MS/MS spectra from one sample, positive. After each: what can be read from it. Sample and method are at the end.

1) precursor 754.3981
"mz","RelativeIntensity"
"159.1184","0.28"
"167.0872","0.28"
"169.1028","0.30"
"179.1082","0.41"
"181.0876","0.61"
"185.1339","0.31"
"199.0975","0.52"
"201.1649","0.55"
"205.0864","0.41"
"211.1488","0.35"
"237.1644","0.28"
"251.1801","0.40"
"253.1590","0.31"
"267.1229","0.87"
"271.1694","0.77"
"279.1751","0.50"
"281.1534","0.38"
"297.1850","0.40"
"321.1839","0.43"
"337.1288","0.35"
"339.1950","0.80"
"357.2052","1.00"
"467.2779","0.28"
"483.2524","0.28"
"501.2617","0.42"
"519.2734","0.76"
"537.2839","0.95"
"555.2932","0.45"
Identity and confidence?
Tentative formulas, best first: C38H60NO14+ 0.17. Retention 8.5 min.

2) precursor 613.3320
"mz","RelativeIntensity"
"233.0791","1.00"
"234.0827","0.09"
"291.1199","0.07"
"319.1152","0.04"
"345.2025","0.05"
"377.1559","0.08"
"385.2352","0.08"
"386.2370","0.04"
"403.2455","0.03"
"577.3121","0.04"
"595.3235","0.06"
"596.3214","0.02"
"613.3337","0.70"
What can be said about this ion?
Tentative formulas, best first: C30H49N2O11+ 0.17. Retention 9.4 min.

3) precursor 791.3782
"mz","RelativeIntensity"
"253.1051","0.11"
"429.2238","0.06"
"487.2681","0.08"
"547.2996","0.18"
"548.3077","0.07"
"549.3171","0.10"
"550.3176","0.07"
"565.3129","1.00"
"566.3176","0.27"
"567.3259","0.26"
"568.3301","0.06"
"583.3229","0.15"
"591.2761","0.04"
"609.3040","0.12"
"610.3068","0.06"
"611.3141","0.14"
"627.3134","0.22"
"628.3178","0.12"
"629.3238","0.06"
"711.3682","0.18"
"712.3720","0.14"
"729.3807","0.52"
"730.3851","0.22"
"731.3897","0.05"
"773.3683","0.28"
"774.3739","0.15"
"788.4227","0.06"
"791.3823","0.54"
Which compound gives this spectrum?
Losses from the precursor: H2O to 773.3683, C6H12O6 to 611.3141. Retention 9.8 min.

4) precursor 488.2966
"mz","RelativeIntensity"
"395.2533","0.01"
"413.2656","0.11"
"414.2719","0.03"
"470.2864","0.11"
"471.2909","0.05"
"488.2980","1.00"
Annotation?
Likely glycocholic acid, CC(CCC(=O)NCC(=O)O)C1CCC2C3C(O)CC4CC(O)CCC4(C)C3CC(O)C12C or a close isomer (C26H43NO6, [M+Na]+). Class: Steroids and steroid derivatives. Confidence 0.81. Retention 9.9 min.
Annotated peaks: 395.2533 = C24H36NaO3+ (loss of C2H7NO3); 413.2656 = C24H38NaO4+ (loss of C2H5NO2); 470.2864 = C26H41NNaO5+ (loss of H2O); 488.2980 = C26H43NNaO6+ precursor
Possible structures for C26H43NO6 [M+Na]+ (probability): glycocholic acid, CC(CCC(=O)NCC(=O)O)C1CCC2C3C(O)CC4CC(O)CCC4(C)C3CC(O)C12C: 39%; CC(CCC(=O)NCC(=O)O)C1CCC2C3CC(O)C4CC(O)CCC4(C)C3CC(O)C12C: 11%; CC(CCC(=O)NCC(=O)O)C1CCC2C3(O)CCC4CC(O)CCC4(C)C3CC(O)C12C: 5%; other: 45%

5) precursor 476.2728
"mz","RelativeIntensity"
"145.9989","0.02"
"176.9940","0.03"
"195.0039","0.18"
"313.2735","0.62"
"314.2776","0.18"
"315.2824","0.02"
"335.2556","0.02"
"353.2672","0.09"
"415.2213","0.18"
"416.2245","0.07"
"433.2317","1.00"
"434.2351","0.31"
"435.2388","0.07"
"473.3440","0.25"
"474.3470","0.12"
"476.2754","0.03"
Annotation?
Tentatively the lipid LPE 16:0 (C21H44NO7P, [M+Na]+). Confidence 0.59. Retention 12.0 min.
Annotated peaks: 313.2735 = C19H37O3+ (loss of C2H7NNaO4P); 353.2672 = C19H38NaO4+ (loss of C2H6NO3P); 415.2213 = C19H37NaO6P+ (loss of C2H7NO); 433.2317 = C19H39NaO7P+ (loss of C2H5N); 476.2754 = C21H44NNaO7P+ precursor

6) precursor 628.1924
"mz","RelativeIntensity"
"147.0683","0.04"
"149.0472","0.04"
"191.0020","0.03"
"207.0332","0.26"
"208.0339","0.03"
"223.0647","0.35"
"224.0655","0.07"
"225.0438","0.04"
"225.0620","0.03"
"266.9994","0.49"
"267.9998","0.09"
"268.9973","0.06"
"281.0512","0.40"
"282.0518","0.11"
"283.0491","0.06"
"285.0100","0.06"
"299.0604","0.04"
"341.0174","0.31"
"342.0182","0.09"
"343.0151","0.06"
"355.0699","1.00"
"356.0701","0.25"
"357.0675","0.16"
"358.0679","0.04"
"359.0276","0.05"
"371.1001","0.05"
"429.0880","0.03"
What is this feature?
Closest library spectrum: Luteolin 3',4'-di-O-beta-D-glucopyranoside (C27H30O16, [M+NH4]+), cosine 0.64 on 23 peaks; too weak to name it. Retention 12.6 min.

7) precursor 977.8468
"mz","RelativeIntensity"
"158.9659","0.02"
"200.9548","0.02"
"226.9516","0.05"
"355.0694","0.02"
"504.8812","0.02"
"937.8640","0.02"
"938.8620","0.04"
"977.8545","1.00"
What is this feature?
Reads as siloxane background ion. A better scan would help confirm this. Confidence 0.93. Retention 13.9 min.

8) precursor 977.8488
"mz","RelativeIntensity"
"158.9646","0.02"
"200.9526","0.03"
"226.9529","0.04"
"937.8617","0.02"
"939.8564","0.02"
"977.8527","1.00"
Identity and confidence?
Reads as siloxane background ion. A better scan would help confirm this. Confidence 0.93. Retention 14.0 min.

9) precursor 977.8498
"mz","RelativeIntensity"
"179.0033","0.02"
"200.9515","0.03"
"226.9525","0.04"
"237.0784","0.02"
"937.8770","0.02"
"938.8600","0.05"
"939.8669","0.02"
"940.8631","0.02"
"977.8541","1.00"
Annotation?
Reads as siloxane background ion. A better scan would help confirm this. Confidence 0.93. Retention 14.1 min.

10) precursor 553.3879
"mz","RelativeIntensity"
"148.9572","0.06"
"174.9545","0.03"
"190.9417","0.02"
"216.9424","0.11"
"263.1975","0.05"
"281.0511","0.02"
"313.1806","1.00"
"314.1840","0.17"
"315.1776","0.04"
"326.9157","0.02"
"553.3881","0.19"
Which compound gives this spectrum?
Tentative composition C30H58NaO5S+. Confidence 0.71. Retention 14.2 min.
Annotated peaks: 263.1975 = C15H28NaO2+; 553.3881 = C30H58NaO5S+ precursor
Possible structures for C30H58O5S [M+Na]+ (probability): Didodecyl 3,3'-sulphinylbispropionate, CCCCCCCCCCCCOC(=O)CC[S+]([O-])CCC(=O)OCCCCCCCCCCCC: 37%; other: 63%

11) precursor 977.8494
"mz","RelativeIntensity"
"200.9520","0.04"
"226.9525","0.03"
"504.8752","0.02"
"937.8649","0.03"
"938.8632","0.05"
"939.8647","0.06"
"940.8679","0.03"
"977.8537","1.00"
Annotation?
Reads as siloxane background ion. A better scan would help confirm this. Confidence 0.93. Retention 14.2 min.

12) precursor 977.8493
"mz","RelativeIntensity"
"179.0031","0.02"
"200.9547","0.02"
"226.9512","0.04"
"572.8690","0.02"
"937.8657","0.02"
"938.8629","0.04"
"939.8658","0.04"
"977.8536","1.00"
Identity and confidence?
Reads as siloxane background ion. A better scan would help confirm this. Confidence 0.93. Retention 14.3 min.

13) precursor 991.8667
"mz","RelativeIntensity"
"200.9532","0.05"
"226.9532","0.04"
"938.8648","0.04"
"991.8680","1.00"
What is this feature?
Reads as siloxane background ion. A better scan would help confirm this. Confidence 0.93. Retention 14.6 min.

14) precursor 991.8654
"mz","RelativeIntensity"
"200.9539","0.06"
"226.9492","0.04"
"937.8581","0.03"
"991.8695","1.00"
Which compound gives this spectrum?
Reads as siloxane background ion. A better scan would help confirm this. Confidence 0.93. Retention 14.9 min.

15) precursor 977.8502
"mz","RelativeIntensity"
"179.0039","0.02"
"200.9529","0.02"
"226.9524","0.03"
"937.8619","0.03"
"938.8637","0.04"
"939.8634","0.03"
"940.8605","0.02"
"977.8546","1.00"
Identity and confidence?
Reads as siloxane background ion. A better scan would help confirm this. Confidence 0.93. Retention 15.0 min.

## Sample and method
Organism: Streptomyces
Mass spectrometer: Bruker maXis ESI Quadrupole TOF
Medium: YPM agar
Material: agar culture extract
Extract: methanol, solid phase extraction
